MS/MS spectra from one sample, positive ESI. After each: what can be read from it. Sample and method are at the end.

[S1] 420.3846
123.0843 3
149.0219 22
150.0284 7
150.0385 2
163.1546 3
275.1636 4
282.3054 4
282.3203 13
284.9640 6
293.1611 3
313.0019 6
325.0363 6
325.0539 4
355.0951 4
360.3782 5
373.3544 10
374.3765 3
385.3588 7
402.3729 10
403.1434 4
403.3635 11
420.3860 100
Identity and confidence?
Ion formula probably C27H50NO2+. Retention time: 5.5 min.

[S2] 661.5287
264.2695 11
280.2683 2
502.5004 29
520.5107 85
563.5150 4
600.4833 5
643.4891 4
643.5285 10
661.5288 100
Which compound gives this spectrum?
Probably PE-Cer 34:1;O2, C36H73N2O6P, as [M+H]+. Estimated probability 0.72. Retention time: 6.0 min.
Peak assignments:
m/z 264.2695 C18H34N+
m/z 502.5004 C34H64NO+
m/z 520.5107 C34H66NO2+
m/z 661.5288 precursor

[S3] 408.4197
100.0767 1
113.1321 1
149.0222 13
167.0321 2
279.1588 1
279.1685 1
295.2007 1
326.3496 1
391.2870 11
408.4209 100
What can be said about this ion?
By mass alone: 113.1321 C8H17+, 100.0767 C5H10NO+. No confident formula. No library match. Retention time: 6.5 min.

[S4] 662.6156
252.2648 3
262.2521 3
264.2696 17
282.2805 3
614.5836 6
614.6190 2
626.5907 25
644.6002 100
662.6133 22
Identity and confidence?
Precursor loses H2O to 644.6002, 2 H2O to 626.5907. Candidate ion formulas, none certain: C42H80NO4+ (score 0.36, explains 90%). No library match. Retention time: 7.3 min.

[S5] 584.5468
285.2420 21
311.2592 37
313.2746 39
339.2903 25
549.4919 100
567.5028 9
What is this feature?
Candidate ion formulas, none certain: C39H70NO2+ (score 0.17, explains 87%). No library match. Retention time: 7.4 min.

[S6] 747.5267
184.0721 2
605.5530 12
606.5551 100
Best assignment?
Ion formula probably C42H77NaO7P+. Another ion of the same compound would help confirm this. Retention time: 7.4 min.

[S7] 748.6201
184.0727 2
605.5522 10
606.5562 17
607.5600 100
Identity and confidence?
Likely formula C42H86NO7P ([M+H]+, ion C42H87NO7P+). Estimated probability 0.91. Retention time: 7.4 min.
Peak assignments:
m/z 605.5522 C39H73O4+
m/z 606.5562 C35H77NO4P+

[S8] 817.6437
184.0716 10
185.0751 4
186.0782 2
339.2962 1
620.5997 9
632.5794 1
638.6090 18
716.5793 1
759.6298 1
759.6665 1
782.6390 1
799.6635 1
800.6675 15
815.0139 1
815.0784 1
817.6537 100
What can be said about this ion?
Ion formula probably C45H90N2O8P+. Another ion of the same compound would help confirm this. Estimated probability 0.53. Retention time: 7.5 min.
Peak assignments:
m/z 184.0716 C9H12O4+•
m/z 620.5997 C40H78NO3+
m/z 638.6090 C40H80NO4+
m/z 759.6298 C44H88O7P+ (loss of CH2N2O)

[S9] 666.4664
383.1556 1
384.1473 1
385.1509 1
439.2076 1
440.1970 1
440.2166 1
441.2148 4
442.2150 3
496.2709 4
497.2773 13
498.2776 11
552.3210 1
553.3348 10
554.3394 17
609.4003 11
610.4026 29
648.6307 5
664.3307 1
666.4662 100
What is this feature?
Precursor loses C4H8 to 610.4026. Candidate ion formulas, none certain: C34H70NO7P2+ (score 0.28, explains 75%). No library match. Retention time: 7.6 min.

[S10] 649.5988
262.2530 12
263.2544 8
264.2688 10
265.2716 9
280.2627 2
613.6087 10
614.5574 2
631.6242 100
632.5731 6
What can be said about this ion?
Ion formula probably C41H78NO4+. What was isolated is the M+1 isotope of that ion. Retention time: 8.6 min.

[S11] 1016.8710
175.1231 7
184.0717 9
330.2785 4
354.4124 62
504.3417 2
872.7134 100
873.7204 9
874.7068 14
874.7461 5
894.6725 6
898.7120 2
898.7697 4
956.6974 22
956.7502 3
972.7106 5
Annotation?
Ion formula probably C66H114NO6+. Estimated probability 0.76. Retention time: 8.8 min.
Peak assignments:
m/z 872.7134 C57H94NO5+
m/z 874.7068 C57H94O6+•

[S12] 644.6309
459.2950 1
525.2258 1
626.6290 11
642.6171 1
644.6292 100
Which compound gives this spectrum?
Composition C41H83NNaO2+; not identified further. Another ion of the same compound would help confirm this. Retention time: 9.1 min.

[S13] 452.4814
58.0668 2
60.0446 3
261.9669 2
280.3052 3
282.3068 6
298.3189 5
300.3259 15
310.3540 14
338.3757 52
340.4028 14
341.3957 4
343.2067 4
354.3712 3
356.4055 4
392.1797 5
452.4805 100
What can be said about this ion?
By mass alone: 60.0446 C2H6NO+. Candidate ion formulas, none certain: C30H62NO+ (score 0.33, explains 37%). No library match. Retention time: 9.5 min.

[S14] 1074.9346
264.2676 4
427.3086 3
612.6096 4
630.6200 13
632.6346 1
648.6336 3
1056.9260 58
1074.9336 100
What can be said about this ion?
Likely formula C66H123NO9 ([M+H]+, ion C66H124NO9+). Retention time: 9.9 min.

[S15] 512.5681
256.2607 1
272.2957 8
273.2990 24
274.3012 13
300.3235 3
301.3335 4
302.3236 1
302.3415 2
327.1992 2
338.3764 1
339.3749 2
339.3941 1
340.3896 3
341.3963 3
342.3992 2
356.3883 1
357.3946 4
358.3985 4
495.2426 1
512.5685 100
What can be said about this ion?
Ion formula probably C34H72NO+. What was isolated is the M+2 isotope of that ion. Retention time: 10.4 min.

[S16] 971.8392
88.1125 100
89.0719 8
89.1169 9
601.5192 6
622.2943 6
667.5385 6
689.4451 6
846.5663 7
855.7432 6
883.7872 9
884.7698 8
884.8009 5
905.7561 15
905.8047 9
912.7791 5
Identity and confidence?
By mass alone: 89.0719 C3H9N2O+, 88.1125 C5H14N+. No confident formula. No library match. Retention time: 10.5 min.

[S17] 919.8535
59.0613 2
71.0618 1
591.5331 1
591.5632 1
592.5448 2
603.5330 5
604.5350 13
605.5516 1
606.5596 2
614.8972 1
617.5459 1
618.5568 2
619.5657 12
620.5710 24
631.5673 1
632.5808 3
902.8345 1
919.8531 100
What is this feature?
Ion formula probably C58H112NO6+. Retention time: 10.8 min.

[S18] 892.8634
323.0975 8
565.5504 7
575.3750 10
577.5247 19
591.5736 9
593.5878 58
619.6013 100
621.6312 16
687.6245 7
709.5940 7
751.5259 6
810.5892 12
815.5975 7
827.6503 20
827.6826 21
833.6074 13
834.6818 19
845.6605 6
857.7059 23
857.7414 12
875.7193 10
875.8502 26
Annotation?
Ion formula probably C57H112NO5+. What was isolated is the M+2 isotope of that ion. Retention time: 11.4 min.

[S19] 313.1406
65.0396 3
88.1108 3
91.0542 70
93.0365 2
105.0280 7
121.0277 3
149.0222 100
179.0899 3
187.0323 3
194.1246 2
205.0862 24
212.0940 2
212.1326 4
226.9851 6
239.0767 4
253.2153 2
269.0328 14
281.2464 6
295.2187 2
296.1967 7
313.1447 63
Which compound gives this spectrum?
By mass alone: 91.0542 C7H7+. Often a marker: 91.0542 (benzyl or tropylium); isomers are possible. Candidate ion formulas, none certain: C14H21N2O6+ (score 0.20, explains 52%). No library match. Retention time: 11.6 min.

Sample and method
Organism or sample type: Mus musculus
Time: 24 weeks of age
Material: dorsal root ganglia
Treatment: high-fat diet plus streptozotocin
Strain: C57BL/6
Dataset: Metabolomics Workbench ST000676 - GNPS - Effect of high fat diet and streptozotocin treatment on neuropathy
